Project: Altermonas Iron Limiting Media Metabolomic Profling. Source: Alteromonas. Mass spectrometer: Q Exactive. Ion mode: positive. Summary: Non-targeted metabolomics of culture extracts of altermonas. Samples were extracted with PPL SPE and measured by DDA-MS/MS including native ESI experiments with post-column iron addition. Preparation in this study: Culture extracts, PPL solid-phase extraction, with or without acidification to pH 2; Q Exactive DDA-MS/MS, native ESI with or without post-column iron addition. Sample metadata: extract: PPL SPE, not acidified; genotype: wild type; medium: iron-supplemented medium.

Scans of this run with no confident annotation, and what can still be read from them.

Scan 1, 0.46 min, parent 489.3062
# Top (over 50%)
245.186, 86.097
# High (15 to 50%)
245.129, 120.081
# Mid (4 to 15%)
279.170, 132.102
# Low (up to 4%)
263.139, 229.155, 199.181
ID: Small ions: 132.102 C6H14NO2+, 120.081 C8H10N+, 86.097 C5H12N+. Often a marker: 120.081 (phenylalanine immonium), 86.097 (leucine or isoleucine immonium); isomers are possible.

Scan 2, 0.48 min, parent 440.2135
# Top (over 50%)
155.082 [C7H11N2O2+], 127.087 [C6H11N2O+]
# High (15 to 50%)
440.212 [C19H30N5O7+ precursor], 286.140 [C12H20N3O5+], 173.092 [C7H13N2O3+], 116.071 [C5H10NO2+]
# Mid (4 to 15%)
422.201, 383.191 [C17H27N4O6+ loss of C2H3NO], 337.188 [C16H25N4O4+], 327.210, 325.151 [C14H21N4O5+], 268.130 [C12H18N3O4+], 266.113 [C12H16N3O4+], 250.119 [C12H16N3O3+], 230.159, 229.156 [C11H21N2O3+], 227.140 [C11H19N2O3+], 171.077 [C7H11N2O3+], 169.133 [C9H17N2O+], 143.082 [C6H11N2O2+], 86.097 [C5H12N+], 86.061 [C4H8NO+]
ID: Tentatively NCC(=O)N1CCCC1C(=O)N1CC(O)CC1C(=O)NCC(=O)N1CCCC1C(=O)O or a related isomer (C19H29N5O7, [M+H]+). Estimated probability 0.70.
Chance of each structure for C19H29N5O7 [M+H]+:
  NCC(=O)N1CCCC1C(=O)N1CC(O)CC1C(=O)NCC(=O)N1CCCC1C(=O)O 70%
  something else 30%

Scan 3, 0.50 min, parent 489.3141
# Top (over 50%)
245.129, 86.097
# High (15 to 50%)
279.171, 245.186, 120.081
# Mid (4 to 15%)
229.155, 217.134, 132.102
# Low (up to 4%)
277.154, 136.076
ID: Small ions: 132.102 C6H14NO2+, 120.081 C8H10N+, 86.097 C5H12N+. Often a marker: 120.081 (phenylalanine immonium), 86.097 (leucine or isoleucine immonium); isomers are possible. Tentative formulas, best first: C28H45N2O3S+ (94% of fragment height).

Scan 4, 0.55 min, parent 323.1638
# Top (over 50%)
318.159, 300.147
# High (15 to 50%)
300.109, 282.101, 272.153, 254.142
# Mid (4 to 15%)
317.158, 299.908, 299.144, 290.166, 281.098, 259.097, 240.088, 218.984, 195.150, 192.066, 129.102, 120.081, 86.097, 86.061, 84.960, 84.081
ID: Likely metal adduct ion. Estimated probability 0.54.

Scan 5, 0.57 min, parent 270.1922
# Top (over 50%)
270.193 [C12H24N5O2+ precursor], 218.984, 211.144 [C11H19N2O2+ loss of CH5N3]
# High (15 to 50%)
253.166 [C12H21N4O2+ loss of NH3], 223.984, 222.979, 183.149 [C10H19N2O+ loss of C2H5N3O]
# Mid (4 to 15%)
252.144, 211.109, 205.974, 200.973, 193.097, 190.989, 175.119 [C6H15N4O2+ loss of C6H9N], 157.080, 156.077 [C6H10N3O2+], 110.072 [C5H8N3+], 98.061 [C5H8NO+], 86.097 [C5H12N+], 84.960, 84.081 [C5H10N+]
# Low (up to 4%)
229.155
ID: Best ion formula, uncertain: C12H24N5O2+. Estimated probability 0.58.
Chance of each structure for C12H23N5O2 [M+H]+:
  cyclo(L-Leu-Arg), CC(C)CC1NC(=O)C(CCCNC(=N)N)NC1=O 38%
  something else 62%

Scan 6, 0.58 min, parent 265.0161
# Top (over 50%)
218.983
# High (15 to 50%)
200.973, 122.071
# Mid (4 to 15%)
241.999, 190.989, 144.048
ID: Likely metal adduct ion. Estimated probability 0.66.

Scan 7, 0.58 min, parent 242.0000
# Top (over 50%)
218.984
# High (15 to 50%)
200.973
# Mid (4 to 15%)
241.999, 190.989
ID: Likely inorganic or metal-containing ion. Estimated probability 0.80.

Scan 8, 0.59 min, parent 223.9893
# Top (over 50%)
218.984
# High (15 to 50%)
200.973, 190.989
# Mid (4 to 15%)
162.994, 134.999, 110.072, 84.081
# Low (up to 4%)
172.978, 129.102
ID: Likely metal adduct ion. Estimated probability 0.58.

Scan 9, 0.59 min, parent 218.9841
# Top (over 50%)
218.984 [C7H4N2NaO3S+ precursor]
# High (15 to 50%)
200.973, 190.989 [C6H4N2NaO2S+ loss of CO]
# Mid (4 to 15%)
160.087, 120.081
# Low (up to 4%)
202.111, 191.118, 182.962, 174.091, 172.978, 162.994 [C5H4N2NaOS+ loss of C2O2], 153.010, 146.097, 134.999 [C4H4N2NaS+ loss of C3O3], 116.989, 110.072, 84.960, 84.081
ID: Best ion formula, uncertain: C7H4N2NaO3S+. The call may need more than this one scan. Estimated probability 0.68.

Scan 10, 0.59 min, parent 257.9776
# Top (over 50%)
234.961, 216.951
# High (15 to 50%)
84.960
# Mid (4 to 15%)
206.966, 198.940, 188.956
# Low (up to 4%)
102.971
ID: Likely inorganic or metal-containing ion. Estimated probability 0.80.

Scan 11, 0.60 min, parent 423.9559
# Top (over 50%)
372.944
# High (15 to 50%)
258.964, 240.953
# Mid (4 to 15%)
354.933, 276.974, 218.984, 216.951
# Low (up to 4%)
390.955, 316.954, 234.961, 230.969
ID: Likely inorganic or metal-containing ion. Estimated probability 0.80.

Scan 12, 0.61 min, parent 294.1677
# Top (over 50%)
294.167 [C12H20N7O2+ precursor], 235.119 [C11H15N4O2+ loss of CH5N3], 132.066, 86.061 [C4H8NO+]
# High (15 to 50%)
277.141 [C12H17N6O2+ loss of NH3], 234.135 [C11H16N5O+ loss of CH4N2O], 197.103 [C8H13N4O2+ loss of C4H7N3], 110.072 [C5H8N3+]
# Mid (4 to 15%)
249.146 [C11H17N6O+ loss of CH3NO], 214.128, 207.124 [C10H15N4O+ loss of C2H5N3O], 188.103, 171.077, 155.082 [C7H11N2O2+], 143.082 [C6H11N2O2+], 140.082 [C6H10N3O+], 138.066 [C6H8N3O+], 133.069, 112.087 [C5H10N3+], 87.064, 84.081 [C5H10N+]
# Low (up to 4%)
131.082 [C5H11N2O2+]
ID: Ion C12H20N7O2+, likely [M+H]+ of C12H19N7O2; structure open. This scan alone may not settle the call. Estimated probability 0.75.
Chance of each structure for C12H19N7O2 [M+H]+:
  N=C(N)NCCCC1NC(=O)C(Cc2cnc[nH]2)NC1=O (in silico) 15%
  something else 85%

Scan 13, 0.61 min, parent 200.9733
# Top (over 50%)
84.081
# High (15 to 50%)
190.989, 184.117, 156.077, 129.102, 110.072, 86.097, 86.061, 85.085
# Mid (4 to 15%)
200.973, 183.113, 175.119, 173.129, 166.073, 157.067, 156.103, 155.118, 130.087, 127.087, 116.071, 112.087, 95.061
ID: Unassigned.

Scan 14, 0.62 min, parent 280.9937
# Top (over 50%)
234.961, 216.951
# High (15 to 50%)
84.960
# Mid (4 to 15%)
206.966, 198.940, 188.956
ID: Likely inorganic or metal-containing ion. Estimated probability 0.80.

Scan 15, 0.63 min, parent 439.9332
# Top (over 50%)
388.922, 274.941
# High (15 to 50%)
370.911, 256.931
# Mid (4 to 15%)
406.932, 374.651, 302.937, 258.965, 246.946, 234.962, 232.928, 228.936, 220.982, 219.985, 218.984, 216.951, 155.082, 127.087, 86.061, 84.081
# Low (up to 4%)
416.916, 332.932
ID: Likely inorganic or metal-containing ion. Estimated probability 0.80.

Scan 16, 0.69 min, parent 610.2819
# Top (over 50%)
610.284 [C26H40N7O10+ precursor], 286.140 [C12H20N3O5+], 189.087 [C7H13N2O4+], 155.082 [C7H11N2O2+], 127.087 [C6H11N2O+]
# High (15 to 50%)
456.209 [C19H30N5O8+], 268.129 [C12H18N3O4+], 250.119 [C12H16N3O3+], 171.076 [C7H11N2O3+], 86.061 [C4H8NO+]
# Mid (4 to 15%)
553.262 [C24H37N6O9+ loss of C2H3NO], 422.203, 325.151, 228.098 [C9H14N3O4+], 222.124 [C11H16N3O2+], 211.108 [C10H15N2O3+], 167.081 [C8H11N2O2+], 143.082 [C6H11N2O2+]
# Low (up to 4%)
592.272, 297.156, 142.050, 139.087
ID: Tentatively NCC(=O)N1CCCC1C(=O)N1CC(O)CC1C(=O)NCC(=O)N1CCCC1C(=O)N1CC(O)CC1C(=O)NCC(=O)O or a related isomer (C26H39N7O10, [M+H]+). Estimated probability 0.62.
Chance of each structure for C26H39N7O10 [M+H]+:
  NCC(=O)N1CCCC1C(=O)N1CC(O)CC1C(=O)NCC(=O)N1CCCC1C(=O)N1CC(O)CC1C(=O)NCC(=O)O 62%
  something else 38%

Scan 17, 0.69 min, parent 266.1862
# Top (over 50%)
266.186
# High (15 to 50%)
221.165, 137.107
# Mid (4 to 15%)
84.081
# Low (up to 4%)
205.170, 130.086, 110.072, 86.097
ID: Neutral losses: CH3NO to 221.165. Tentative formulas, best first: C14H24N3O2+ (94% of fragment height). If right, neutral C14H23N3O2, [M+H]+. Under C14H24N3O2+: fragment formulas: 221.165 C13H21N2O+, 205.170 C13H21N2+, 137.107 C8H13N2+, 130.086 C6H12NO2+, 86.097 C5H12N+, 84.081 C5H10N+.

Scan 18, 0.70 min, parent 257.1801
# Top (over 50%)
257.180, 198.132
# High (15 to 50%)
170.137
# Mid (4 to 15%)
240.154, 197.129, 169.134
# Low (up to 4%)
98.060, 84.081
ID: Best ion formula, uncertain: C11H22N5O2+. The selected precursor is its M+1 isotope peak.

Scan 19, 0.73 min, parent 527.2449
# Top (over 50%)
527.247 [C22H35N6O9+ precursor], 383.193 [C17H27N4O6+], 286.140 [C12H20N3O5+], 229.118 [C10H17N2O4+], 155.082 [C7H11N2O2+], 127.087 [C6H11N2O+]
# High (15 to 50%)
396.188 [C17H26N5O6+], 268.129 [C12H18N3O4+], 242.113 [C10H16N3O4+], 173.092 [C7H13N2O3+], 171.076 [C7H11N2O3+], 143.082 [C6H11N2O2+], 132.066 [C5H10NO3+], 116.071 [C5H10NO2+], 86.061 [C4H8NO+]
# Mid (4 to 15%)
412.183 [C17H26N5O7+], 357.177 [C15H25N4O6+], 299.136 [C12H19N4O5+], 224.103 [C10H14N3O3+], 189.087 [C7H13N2O4+], 129.102 [C6H13N2O+], 86.097 [C5H12N+]
ID: Best ion formula, uncertain: C22H35N6O9+. This scan alone may not settle the call. Estimated probability 0.55.

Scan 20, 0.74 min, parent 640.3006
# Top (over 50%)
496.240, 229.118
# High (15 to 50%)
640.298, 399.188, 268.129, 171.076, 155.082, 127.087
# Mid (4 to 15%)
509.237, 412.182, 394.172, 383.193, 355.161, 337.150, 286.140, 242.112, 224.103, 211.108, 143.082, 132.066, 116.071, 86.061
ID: Small ions: 171.076 C7H11N2O3+, 155.082 C7H11N2O2+, 132.066 C5H10NO3+, 127.087 C6H11N2O+, 86.061 C4H8NO+.

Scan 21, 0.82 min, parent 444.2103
# Top (over 50%)
155.082 [C7H11N2O2+], 127.087 [C6H11N2O+]
# High (15 to 50%)
444.209 [C18H30N5O8+ precursor], 171.076 [C7H11N2O3+], 86.061 [C4H8NO+]
# Mid (4 to 15%)
426.198 [C18H28N5O7+ loss of H2O], 325.151 [C14H21N4O5+], 290.135 [C11H20N3O6+], 286.139 [C12H20N3O5+], 274.140 [C11H20N3O5+], 272.124 [C11H18N3O5+], 268.129 [C12H18N3O4+], 199.108 [C9H15N2O3+], 171.113 [C8H15N2O2+], 159.076 [C6H11N2O3+], 143.082 [C6H11N2O2+]
# Low (up to 4%)
387.188, 256.129, 177.087, 116.071
ID: Ion C18H30N5O8+, likely [M+H]+ of C18H29N5O8; structure open. Estimated probability 0.78.

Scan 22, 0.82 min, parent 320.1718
# Top (over 50%)
320.172 [C15H22N5O3+ precursor], 261.123 [C14H17N2O3+ loss of CH5N3]
# High (15 to 50%)
303.145 [C15H19N4O3+ loss of NH3], 233.128 [C13H17N2O2+ loss of C2H5N3O]
# Mid (4 to 15%)
260.139 [C14H18N3O2+ loss of CH4N2O], 216.102 [C13H14NO2+], 98.060 [C5H8NO+]
# Low (up to 4%)
155.081, 136.076
ID: Likely N=C(N)NCCCC1NC(=O)C(Cc2ccc(O)cc2)NC1=O or a close isomer (C15H21N5O3, [M+H]+). Likely class: Carboxylic acids and derivatives. Estimated probability 0.72.
Chance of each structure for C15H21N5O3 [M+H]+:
  N=C(N)NCCCC1NC(=O)C(Cc2ccc(O)cc2)NC1=O 72%
  something else 28%
